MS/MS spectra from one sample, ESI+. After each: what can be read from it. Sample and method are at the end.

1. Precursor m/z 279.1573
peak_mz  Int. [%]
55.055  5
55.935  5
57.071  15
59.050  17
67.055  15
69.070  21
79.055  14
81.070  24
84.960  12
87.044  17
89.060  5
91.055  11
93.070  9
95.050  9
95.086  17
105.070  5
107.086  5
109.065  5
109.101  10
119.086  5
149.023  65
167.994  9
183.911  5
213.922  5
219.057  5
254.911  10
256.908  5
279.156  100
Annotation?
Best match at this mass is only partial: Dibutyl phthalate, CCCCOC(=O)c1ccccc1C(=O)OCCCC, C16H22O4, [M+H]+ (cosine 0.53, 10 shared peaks). Tentative formulas, best first: C16H23O4+, score 0.24. Low-mass fragments fit 119.086 C9H11+, 109.101 C8H13+, 107.086 C8H11+, 95.086 C7H11+, 95.050 C6H7O+, 93.070 C7H9+, 89.060 C4H9O2+, 87.044 C4H7O2+, 81.070 C6H9+, 79.055 C6H7+, 69.070 C5H9+, 67.055 C5H7+, 59.050 C3H7O+, 57.071 C4H9+, 55.055 C4H7+. It comes off at 2.4 min.

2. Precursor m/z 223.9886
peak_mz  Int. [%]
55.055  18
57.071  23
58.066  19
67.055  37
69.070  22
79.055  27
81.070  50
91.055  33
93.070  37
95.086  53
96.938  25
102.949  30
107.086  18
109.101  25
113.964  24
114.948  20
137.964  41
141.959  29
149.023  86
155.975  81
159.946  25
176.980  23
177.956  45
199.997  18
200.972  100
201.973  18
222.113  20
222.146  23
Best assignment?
Probably not a sample metabolite as such: iron adduct ion, FeC8H7N3Na+. A better scan would help confirm this. It comes off at 2.6 min.

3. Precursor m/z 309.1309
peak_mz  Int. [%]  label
57.034  2  C3H5O+
59.050  14  C3H7O+
60.045  2
67.055  2  C5H7+
68.050  2
69.034  1  C4H5O+
79.055  1  C6H7+
81.071  2  C6H9+
93.070  1  C7H9+
95.050  1  C6H7O+
95.086  2  C7H11+
108.045  2
112.039  2
117.091  2  C6H13O2+
121.028  9  C7H5O2+
130.050  1
151.039  2  C8H7O3+
167.034  4  C8H7O4+
178.050  1
179.034  2
197.045  3  C9H9O5+
214.071  2
232.082  2
274.091  8
292.101  2
307.151  7
307.188  2
309.131  100  precursor
What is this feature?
Ion formula probably C14H22NaO6+. This spectrum alone may not be enough to confirm it. It comes off at 2.4 min.

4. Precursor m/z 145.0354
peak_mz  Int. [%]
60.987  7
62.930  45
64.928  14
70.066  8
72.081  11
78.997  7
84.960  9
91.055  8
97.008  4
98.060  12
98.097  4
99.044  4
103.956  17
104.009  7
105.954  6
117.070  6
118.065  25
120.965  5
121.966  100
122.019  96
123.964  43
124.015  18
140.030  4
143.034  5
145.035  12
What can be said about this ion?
Unknown. It comes off at 2.6 min.

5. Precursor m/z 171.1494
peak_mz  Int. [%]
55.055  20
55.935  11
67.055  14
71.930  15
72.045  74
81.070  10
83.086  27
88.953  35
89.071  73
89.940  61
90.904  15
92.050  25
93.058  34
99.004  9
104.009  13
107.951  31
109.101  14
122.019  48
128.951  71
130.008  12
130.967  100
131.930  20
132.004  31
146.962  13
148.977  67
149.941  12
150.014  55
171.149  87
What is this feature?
Ion formula probably C9H19N2O+. A better scan would help confirm this. Some main peaks are unassigned, so the spectrum may be mixed. It comes off at 2.4 min.

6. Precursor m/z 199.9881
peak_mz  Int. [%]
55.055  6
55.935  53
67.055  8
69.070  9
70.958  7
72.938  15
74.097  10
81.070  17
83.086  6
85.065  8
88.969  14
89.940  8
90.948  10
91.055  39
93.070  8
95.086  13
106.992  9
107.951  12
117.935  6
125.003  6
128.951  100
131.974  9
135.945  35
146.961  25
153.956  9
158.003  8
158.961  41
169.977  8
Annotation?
Probably not a sample metabolite as such: iron adduct ion, FeC5H8N2O3+. It comes off at 2.4 min.

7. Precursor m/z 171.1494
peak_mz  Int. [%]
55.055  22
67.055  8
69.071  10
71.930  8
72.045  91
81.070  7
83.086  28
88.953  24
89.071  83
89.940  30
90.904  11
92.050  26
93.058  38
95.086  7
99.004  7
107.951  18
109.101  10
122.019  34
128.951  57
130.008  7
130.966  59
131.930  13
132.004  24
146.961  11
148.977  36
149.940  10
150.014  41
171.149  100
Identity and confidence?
[M+H]+ of C9H18N2O; a weak lead is 3-Cyclohexyl-1,1-dimethylurea, CN(C)C(=O)NC1CCCCC1 or something close to it. It comes off at 2.6 min.

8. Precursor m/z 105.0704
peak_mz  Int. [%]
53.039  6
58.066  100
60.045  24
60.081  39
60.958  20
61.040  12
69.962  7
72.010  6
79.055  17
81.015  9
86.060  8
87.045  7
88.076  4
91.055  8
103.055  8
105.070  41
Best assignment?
Composition C8H9+; not identified further. A better scan would help confirm this. It comes off at 2.5 min.

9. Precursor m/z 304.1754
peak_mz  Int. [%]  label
69.034  10  C4H5O+ (*C(=O)C(=C)C)
113.060  100  C6H9O2+ (*CCOC(=O)C(=C)C)
114.063  6
168.991  4
175.002  3
Annotation?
[M+NH4]+ of C14H22O6, probably C=C(C)C(=O)OCCOCCOCCOC(=O)C(=C)C. It comes off at 2.6 min.
Possible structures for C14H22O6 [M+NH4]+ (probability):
- C=C(C)C(=O)OCCOCCOCCOC(=O)C(=C)C, p=0.72
- not listed, p=0.28

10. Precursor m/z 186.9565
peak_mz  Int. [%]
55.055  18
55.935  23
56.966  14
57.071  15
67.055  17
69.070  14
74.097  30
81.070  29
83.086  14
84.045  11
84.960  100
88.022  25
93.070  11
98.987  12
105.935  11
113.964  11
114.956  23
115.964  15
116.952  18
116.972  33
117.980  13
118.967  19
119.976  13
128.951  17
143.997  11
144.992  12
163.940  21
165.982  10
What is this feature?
Likely inorganic or metal-containing ion. It comes off at 2.4 min.

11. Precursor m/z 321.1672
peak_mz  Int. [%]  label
55.055  1  C4H7+
57.034  1  C3H5O+
59.050  1  C3H7O+
67.055  1  C5H7+
69.070  2  C5H9+
79.055  1  C6H7+
81.034  1  C5H5O+
81.070  3  C6H9+
83.086  1  C6H11+
91.055  2  C7H7+
93.070  3  C7H9+
95.049  1  C6H7O+
95.086  1  C7H11+
97.065  2  C6H9O+
101.060  1  C5H9O2+
105.070  1  C8H9+
107.086  1  C8H11+
109.065  1  C7H9O+
109.101  1  C8H13+
115.076  2  C6H11O2+
124.991  1
131.086  1  C10H11+
209.783  1
277.178  1  C15H26NaO3+ loss of CO2
305.172  4
319.188  1
319.223  1
321.167  100  precursor
Identity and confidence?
Ion formula probably C16H26NaO5+. It comes off at 2.5 min.

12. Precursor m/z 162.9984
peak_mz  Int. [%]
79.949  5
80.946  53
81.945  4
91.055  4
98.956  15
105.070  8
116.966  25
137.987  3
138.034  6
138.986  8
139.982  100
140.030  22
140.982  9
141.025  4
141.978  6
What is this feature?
Likely inorganic or metal-containing ion. A better scan would help confirm this. It comes off at 2.4 min.

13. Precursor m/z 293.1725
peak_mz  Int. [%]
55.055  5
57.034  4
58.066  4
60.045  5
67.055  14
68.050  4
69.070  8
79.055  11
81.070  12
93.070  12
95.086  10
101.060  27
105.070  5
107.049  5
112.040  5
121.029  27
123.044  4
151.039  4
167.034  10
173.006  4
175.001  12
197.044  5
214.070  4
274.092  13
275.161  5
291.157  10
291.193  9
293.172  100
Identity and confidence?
Low-mass fragments fit 101.060 C5H9O2+, 95.086 C7H11+, 93.070 C7H9+, 81.070 C6H9+, 79.055 C6H7+, 69.070 C5H9+, 68.050 C4H6N+, 67.055 C5H7+, 60.045 C2H6NO+, 58.066 C3H8N+, 57.034 C3H5O+, 55.055 C4H7+. It comes off at 2.4 min.

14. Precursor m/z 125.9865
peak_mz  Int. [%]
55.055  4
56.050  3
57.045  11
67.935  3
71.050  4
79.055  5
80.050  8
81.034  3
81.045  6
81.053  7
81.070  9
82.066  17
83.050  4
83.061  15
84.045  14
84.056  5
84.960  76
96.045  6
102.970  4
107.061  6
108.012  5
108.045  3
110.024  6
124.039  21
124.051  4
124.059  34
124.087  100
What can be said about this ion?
No confident match or formula. It comes off at 2.6 min.

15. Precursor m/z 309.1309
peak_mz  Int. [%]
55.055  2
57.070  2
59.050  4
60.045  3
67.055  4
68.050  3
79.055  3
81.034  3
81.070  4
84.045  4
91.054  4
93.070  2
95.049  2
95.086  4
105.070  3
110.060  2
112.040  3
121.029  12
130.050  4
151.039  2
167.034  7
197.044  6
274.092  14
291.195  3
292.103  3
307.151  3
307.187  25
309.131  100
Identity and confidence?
Ion formula probably C14H22NaO6+. This spectrum alone may not be enough to confirm it. It comes off at 2.6 min.

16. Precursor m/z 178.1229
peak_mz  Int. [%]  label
56.965  37
58.066  25  C3H8N+
67.055  5  C5H7+
79.055  6  C6H7+ loss of C5H9NO
81.070  7  C6H9+ loss of C5H7NO
84.960  6
88.022  8
91.055  49  C7H7+ loss of C4H9NO
92.058  3
93.070  6  C7H9+ loss of C4H7NO
95.086  5  C7H11+ loss of C4H5NO
96.938  3
97.992  13
105.070  7  C8H9+ loss of C3H7NO
107.050  5  C7H7O+ loss of C4H9N
107.086  4  C8H11+ loss of C3H5NO
117.070  4  C9H9+ loss of C2H7NO
119.049  60  C8H7O+ loss of C3H9N
119.086  5  C9H11+ loss of C2H5NO
120.052  4
121.065  3  C8H9O+ loss of C3H7N
121.101  4  C9H13+ loss of C2H3NO
128.951  7
131.085  3  C10H11+ loss of CH5NO
133.101  5  C10H13+ loss of CH3NO
137.964  3
155.974  7
178.123  100  precursor
Annotation?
C11H16NO+; most likely C11H15NO as [M+H]+. No structure assigned. It comes off at 2.5 min.

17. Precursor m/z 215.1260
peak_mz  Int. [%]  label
55.055  19  C4H7+
56.966  14
57.071  12  C4H9+
61.011  9
67.055  17  C5H7+
69.070  20  C5H9+
72.081  9
79.055  10  C6H7+
81.070  19  C6H9+
83.050  10  C5H7O+
83.086  11  C6H11+
85.065  9  C5H9O+
88.076  17
90.904  12
91.055  11  C7H7+
93.070  13  C7H9+
95.086  23  C7H11+
97.065  10  C6H9O+
98.976  11
105.070  10  C8H9+
107.086  12  C8H11+
131.930  20
133.101  11
149.941  14
157.026  11
172.096  9
198.148  12
215.125  100  precursor
What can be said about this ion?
Ion formula probably C9H20NaO4+. This spectrum alone may not be enough to confirm it. It comes off at 2.4 min.

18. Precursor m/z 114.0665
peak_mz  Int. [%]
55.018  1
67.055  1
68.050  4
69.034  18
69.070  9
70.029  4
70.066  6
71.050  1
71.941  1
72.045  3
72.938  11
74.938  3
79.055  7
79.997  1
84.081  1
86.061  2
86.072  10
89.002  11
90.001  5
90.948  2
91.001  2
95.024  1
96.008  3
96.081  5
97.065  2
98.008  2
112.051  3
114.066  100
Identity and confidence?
C4H8N3O+; most likely C4H7N3O as [M+H]+. No structure assigned. It comes off at 2.7 min.

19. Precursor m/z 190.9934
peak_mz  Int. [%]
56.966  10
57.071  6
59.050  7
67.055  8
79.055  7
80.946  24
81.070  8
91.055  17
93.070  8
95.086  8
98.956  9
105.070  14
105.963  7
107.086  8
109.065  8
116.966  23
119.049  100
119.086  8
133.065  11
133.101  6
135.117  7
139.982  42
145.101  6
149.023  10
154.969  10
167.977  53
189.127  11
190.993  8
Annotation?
Likely inorganic or metal-containing ion. A better scan would help confirm this. It comes off at 2.6 min.

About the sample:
Instrument: Q Exactive
Run type: blank
Method: C8 column, positive mode, Q Exactive
Title: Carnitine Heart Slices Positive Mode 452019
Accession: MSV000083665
